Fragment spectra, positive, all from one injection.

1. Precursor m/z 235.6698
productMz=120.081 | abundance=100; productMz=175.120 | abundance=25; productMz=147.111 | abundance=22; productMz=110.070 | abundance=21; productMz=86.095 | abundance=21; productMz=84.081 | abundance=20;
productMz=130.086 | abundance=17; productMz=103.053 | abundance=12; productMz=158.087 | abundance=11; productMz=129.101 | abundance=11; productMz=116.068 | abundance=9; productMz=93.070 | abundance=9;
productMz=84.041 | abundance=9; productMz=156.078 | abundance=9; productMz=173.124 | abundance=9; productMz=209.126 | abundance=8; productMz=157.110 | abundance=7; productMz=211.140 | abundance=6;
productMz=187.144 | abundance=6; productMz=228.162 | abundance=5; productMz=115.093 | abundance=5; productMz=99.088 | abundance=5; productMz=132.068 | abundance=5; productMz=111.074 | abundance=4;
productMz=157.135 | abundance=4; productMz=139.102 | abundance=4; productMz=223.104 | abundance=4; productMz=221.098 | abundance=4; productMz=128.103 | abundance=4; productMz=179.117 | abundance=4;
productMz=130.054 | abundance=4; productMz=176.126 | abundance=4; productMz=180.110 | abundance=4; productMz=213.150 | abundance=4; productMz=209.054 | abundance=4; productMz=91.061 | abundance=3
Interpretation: Unknown. Retention time: 159 s.

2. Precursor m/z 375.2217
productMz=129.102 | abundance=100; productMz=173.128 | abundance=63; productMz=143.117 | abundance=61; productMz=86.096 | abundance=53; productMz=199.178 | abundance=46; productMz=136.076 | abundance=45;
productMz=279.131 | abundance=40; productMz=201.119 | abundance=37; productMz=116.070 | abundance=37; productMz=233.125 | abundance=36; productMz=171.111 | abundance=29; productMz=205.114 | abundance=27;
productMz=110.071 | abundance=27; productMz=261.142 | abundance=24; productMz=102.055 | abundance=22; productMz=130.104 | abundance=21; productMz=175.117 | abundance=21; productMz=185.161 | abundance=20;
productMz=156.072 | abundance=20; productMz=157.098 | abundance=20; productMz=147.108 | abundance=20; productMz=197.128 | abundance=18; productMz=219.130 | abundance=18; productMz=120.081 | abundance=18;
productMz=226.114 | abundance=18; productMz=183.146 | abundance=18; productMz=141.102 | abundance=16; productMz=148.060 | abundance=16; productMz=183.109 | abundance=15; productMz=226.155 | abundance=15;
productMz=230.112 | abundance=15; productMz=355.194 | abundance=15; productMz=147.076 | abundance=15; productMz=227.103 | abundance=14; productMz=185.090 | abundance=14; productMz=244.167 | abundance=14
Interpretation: Small ions: 136.076 C8H10NO+, 120.081 C8H10N+, 116.070 C5H10NO2+, 102.055 C4H8NO2+, 86.096 C5H12N+. Retention time: 159 s.

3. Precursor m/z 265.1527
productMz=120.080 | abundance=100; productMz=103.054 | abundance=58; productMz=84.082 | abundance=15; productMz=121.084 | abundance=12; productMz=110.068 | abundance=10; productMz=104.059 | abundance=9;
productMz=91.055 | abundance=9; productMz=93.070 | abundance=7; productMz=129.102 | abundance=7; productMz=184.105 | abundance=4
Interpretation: Tentatively Phenylalanylvaline, CC(C)C(NC(=O)C(N)Cc1ccccc1)C(=O)O or a related isomer (C14H20N2O3, [M+H]+). Class: Carboxylic acids and derivatives. Retention time: 160 s.
Ranked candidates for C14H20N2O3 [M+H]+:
- Phenylalanylvaline, CC(C)C(NC(=O)C(N)Cc1ccccc1)C(=O)O, p=63%
- not listed, p=37%

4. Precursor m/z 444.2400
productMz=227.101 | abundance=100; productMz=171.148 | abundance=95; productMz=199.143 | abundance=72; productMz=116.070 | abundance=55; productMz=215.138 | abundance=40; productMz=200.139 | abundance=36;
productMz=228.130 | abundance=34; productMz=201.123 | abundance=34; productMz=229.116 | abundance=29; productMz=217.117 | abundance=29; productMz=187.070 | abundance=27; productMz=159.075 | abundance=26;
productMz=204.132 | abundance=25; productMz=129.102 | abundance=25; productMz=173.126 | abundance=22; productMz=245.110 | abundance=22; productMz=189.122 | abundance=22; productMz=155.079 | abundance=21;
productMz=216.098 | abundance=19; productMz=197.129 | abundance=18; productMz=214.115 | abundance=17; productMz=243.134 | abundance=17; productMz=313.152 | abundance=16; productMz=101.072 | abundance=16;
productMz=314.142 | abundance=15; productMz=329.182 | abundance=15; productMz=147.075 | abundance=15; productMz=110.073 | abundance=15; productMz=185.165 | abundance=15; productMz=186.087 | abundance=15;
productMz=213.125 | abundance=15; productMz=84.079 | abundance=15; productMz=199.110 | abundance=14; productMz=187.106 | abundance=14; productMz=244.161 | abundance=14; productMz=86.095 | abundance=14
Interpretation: Small ions: 159.075 C6H11N2O3+, 147.075 C5H11N2O3+, 116.070 C5H10NO2+, 86.095 C5H12N+. Retention time: 160 s.

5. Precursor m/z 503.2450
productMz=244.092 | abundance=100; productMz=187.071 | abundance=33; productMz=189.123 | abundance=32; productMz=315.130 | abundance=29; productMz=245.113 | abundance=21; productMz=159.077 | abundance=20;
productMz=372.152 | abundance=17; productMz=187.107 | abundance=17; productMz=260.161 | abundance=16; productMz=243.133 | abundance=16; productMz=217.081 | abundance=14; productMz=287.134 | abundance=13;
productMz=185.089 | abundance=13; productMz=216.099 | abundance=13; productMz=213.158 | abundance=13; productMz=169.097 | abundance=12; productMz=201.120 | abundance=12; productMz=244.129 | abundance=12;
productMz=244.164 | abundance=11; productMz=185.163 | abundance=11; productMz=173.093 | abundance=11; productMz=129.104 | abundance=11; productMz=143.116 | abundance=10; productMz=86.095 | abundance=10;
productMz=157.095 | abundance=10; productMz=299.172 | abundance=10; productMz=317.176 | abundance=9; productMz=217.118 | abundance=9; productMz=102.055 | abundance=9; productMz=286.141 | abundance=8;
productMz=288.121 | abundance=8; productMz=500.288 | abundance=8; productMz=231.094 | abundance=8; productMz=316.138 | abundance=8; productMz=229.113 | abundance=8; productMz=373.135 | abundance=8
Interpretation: Small ions: 102.055 C4H8NO2+, 86.095 C5H12N+. Retention time: 161 s.

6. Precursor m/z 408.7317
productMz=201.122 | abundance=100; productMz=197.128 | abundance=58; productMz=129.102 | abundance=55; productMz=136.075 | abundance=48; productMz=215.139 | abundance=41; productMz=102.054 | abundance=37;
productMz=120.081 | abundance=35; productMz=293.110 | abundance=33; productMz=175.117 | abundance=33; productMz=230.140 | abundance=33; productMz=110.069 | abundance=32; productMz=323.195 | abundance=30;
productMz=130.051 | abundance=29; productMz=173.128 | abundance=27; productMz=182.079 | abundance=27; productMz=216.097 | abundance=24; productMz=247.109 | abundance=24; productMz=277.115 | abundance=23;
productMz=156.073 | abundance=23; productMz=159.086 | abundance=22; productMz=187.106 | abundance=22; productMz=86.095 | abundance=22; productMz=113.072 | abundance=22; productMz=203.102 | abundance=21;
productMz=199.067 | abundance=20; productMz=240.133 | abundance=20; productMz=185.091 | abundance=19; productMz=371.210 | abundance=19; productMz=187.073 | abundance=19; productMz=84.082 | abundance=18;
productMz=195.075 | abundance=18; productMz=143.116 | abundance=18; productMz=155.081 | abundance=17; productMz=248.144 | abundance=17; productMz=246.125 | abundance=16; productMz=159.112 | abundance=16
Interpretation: Small ions: 120.081 C8H10N+, 113.072 C5H9N2O+, 102.054 C4H8NO2+. Retention time: 163 s.

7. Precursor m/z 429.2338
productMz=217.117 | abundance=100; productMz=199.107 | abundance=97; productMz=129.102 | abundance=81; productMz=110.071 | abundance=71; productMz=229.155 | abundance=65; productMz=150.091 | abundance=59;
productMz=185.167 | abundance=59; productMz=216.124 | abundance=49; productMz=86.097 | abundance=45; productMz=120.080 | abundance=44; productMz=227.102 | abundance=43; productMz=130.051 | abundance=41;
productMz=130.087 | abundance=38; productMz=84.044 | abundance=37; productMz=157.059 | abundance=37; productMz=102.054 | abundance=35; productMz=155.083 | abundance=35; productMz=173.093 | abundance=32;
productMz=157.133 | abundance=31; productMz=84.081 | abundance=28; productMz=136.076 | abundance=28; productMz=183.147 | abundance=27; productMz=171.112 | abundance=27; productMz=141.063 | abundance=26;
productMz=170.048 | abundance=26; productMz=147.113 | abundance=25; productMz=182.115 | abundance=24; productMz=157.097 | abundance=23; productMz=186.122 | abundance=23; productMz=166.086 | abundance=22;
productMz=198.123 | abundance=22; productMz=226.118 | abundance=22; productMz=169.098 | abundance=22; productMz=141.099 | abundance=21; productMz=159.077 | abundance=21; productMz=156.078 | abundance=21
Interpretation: Ion formula probably C19H33N4O7+. A better scan would help confirm this. Retention time: 168 s.

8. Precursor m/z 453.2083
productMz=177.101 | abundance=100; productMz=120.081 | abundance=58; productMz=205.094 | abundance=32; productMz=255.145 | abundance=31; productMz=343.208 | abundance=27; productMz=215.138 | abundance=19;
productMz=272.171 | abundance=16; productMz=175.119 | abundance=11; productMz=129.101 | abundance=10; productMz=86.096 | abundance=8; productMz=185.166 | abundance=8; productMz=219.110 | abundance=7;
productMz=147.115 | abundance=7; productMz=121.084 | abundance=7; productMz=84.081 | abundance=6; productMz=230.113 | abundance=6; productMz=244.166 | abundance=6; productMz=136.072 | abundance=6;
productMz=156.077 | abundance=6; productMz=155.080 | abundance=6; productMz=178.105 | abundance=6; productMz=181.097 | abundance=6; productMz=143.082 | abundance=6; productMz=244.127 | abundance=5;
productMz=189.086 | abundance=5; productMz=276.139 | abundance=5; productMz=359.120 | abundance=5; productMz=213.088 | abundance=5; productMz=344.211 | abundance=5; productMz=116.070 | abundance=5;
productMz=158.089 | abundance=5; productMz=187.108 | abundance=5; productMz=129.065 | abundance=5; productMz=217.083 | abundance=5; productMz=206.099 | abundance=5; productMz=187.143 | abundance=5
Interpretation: Small ions: 120.081 C8H10N+, 116.070 C5H10NO2+, 86.096 C5H12N+, 84.081 C5H10N+. Retention time: 169 s.

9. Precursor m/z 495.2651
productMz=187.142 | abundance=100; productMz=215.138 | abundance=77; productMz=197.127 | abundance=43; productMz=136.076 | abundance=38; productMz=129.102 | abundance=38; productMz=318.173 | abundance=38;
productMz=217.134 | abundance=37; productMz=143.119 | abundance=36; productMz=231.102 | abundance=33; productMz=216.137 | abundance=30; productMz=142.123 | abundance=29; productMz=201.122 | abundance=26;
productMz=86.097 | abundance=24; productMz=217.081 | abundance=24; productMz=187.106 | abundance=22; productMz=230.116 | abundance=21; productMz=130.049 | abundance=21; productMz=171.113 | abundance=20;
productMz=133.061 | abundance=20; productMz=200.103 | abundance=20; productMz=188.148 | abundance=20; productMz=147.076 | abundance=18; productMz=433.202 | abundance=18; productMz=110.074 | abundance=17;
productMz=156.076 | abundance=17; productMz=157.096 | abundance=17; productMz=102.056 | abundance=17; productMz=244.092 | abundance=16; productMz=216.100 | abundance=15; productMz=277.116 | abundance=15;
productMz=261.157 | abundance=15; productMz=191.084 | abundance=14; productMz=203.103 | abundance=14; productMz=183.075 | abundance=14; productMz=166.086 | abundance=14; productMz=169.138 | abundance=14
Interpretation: Small ions: 142.123 C8H16NO+, 136.076 C8H10NO+, 130.049 C5H8NO3+, 86.097 C5H12N+. Retention time: 169 s.

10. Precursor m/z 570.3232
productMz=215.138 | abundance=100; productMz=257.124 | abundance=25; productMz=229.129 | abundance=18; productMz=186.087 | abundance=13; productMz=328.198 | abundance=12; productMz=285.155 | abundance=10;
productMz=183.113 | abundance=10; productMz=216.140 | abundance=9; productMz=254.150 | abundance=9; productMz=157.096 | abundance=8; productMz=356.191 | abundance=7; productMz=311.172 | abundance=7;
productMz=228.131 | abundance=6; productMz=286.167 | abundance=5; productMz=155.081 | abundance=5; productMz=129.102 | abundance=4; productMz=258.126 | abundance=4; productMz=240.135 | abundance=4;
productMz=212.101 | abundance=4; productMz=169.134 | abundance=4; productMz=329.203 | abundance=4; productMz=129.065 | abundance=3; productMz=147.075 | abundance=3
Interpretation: Ion C25H44N7O8+, likely [M+H]+ of C25H43N7O8; structure open. Class: Polypeptides. Retention time: 171 s.

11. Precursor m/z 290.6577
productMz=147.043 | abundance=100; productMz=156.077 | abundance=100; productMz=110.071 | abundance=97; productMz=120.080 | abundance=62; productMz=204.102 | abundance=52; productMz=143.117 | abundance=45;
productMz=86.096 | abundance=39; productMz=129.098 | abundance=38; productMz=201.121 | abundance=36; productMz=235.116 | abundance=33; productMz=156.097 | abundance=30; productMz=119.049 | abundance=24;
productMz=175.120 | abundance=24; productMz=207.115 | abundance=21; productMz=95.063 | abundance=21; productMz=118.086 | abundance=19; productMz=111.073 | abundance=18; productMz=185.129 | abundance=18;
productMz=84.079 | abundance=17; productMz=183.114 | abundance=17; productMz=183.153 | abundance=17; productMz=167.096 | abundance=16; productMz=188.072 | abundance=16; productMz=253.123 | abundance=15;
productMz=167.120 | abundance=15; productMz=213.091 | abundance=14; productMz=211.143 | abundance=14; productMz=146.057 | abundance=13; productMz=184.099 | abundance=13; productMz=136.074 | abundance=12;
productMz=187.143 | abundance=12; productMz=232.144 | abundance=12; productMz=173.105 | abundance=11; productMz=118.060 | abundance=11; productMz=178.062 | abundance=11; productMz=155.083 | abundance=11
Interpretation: Small ions: 86.096 C5H12N+. Retention time: 172 s.

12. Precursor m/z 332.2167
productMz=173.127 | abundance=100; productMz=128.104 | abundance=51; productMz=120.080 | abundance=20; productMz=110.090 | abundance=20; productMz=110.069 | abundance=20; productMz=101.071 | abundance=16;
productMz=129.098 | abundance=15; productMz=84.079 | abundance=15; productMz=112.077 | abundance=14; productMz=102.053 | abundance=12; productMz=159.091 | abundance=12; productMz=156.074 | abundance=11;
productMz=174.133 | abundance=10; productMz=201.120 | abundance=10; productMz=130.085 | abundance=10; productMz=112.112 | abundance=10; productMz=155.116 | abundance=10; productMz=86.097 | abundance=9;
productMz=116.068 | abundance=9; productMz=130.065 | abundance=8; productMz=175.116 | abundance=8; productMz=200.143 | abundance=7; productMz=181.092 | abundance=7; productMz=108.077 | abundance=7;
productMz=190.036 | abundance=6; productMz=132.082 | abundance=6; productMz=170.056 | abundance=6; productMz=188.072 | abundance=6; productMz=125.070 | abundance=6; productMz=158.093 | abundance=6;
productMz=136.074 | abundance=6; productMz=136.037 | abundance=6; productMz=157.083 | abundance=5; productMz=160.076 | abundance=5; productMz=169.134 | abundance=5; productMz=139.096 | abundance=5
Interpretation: Ion formula probably C15H30N3O5+. Retention time: 173 s.

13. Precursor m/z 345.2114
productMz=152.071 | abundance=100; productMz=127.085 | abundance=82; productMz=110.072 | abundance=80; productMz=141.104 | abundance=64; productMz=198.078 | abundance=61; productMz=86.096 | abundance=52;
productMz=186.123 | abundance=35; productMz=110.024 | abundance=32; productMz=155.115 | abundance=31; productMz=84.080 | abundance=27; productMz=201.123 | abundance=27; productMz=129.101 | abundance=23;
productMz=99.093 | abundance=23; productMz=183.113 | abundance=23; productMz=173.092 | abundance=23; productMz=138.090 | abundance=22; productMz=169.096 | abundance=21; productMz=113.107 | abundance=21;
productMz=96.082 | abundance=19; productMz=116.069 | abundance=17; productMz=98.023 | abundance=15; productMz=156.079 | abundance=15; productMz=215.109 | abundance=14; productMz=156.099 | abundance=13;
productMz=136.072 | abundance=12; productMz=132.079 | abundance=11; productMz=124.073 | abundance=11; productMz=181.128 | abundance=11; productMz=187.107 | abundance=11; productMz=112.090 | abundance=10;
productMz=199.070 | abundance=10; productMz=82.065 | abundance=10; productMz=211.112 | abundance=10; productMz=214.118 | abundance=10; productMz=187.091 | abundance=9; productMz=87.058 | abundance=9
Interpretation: Ion C15H29N4O5+, likely [M+H]+ of C15H28N4O5; structure open. A better scan would help confirm this. Retention time: 173 s.
Ranked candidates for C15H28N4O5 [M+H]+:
- Asn-Val-Leu, CC(C)CC(NC(=O)C(NC(=O)C(N)CC(N)=O)C(C)C)C(=O)O, p=15%
- Asn-Val-Ile, CCC(C)C(NC(=O)C(NC(=O)C(N)CC(N)=O)C(C)C)C(=O)O, p=4%
- not listed, p=81%

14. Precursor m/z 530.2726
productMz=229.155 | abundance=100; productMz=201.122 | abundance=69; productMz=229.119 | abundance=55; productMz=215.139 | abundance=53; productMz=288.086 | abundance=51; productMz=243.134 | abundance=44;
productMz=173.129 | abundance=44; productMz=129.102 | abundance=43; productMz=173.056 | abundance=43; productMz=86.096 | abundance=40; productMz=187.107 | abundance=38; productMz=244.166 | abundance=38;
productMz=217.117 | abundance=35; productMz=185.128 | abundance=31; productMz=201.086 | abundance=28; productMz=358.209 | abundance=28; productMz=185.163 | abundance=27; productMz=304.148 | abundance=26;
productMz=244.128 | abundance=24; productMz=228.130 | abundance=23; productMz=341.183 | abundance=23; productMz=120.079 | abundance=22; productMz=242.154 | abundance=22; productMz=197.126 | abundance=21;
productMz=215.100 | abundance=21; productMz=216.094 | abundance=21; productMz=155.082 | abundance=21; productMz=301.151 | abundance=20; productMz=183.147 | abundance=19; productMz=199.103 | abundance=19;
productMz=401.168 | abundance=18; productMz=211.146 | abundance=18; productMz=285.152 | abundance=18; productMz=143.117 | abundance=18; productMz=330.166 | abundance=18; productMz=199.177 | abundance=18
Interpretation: Small ions: 86.096 C5H12N+. Retention time: 175 s.

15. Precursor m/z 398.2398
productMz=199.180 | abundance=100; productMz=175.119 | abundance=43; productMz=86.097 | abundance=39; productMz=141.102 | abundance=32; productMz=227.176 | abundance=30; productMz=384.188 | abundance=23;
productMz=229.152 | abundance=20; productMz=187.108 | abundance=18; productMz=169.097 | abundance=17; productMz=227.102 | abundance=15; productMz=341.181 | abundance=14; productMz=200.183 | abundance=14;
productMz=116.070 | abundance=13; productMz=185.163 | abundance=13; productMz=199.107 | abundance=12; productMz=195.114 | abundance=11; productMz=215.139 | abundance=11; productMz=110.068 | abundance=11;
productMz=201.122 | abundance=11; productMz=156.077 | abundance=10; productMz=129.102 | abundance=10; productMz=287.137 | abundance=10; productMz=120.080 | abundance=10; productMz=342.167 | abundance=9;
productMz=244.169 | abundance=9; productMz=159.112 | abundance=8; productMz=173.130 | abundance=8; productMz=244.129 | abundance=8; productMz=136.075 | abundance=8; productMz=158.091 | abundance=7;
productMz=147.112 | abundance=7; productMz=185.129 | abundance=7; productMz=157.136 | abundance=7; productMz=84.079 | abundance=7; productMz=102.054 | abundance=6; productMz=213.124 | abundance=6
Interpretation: Small ions: 147.112 C6H15N2O2+, 141.102 C7H13N2O+, 116.070 C5H10NO2+, 102.054 C4H8NO2+, 86.097 C5H12N+, 84.079 C5H10N+. Retention time: 176 s.

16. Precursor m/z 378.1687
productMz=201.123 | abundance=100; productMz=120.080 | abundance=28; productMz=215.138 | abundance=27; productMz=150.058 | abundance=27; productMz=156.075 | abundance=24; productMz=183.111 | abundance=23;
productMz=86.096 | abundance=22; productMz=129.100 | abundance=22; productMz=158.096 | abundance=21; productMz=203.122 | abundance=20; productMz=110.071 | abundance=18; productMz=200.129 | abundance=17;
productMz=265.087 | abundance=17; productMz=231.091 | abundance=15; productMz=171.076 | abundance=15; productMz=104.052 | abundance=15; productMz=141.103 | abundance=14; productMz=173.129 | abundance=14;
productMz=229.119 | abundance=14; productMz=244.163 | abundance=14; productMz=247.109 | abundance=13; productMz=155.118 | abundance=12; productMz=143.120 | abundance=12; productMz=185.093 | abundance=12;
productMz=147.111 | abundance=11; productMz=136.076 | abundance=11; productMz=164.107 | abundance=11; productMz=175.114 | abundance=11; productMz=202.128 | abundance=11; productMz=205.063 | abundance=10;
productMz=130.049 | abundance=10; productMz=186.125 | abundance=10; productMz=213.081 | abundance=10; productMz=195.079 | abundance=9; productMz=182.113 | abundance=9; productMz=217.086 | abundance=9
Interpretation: Ion formula probably C15H28N3O6S+. Retention time: 176 s.
Ranked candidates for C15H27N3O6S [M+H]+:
- Leu-Asp-Met, CSCCC(NC(=O)C(CC(=O)O)NC(=O)C(N)CC(C)C)C(=O)O, p=21%
- Asp-Ile-Met, CCC(C)C(NC(=O)C(N)CC(=O)O)C(=O)NC(CCSC)C(=O)O, p=11%
- Ile-Asp-Met, CCC(C)C(N)C(=O)NC(CC(=O)O)C(=O)NC(CCSC)C(=O)O, p=6%
- Asp-Leu-Met, CSCCC(NC(=O)C(CC(C)C)NC(=O)C(N)CC(=O)O)C(=O)O, p=5%
- Val-Glu-Met, CSCCC(NC(=O)C(CCC(=O)O)NC(=O)C(N)C(C)C)C(=O)O, p=5%
- not listed, p=52%

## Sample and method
Organism or sample type: Mus musculus
Instrument: maXis
Preparation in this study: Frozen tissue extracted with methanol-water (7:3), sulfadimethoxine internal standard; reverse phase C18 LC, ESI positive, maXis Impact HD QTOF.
Treatment: gavage of Tyrosocholic acid
Health: healthy
Background: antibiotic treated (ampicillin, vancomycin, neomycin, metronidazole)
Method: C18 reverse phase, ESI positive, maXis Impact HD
Extract: methanol-water (7:3)
Material: duodenum
Study: Antibiotic Mice All Tissue
MassIVE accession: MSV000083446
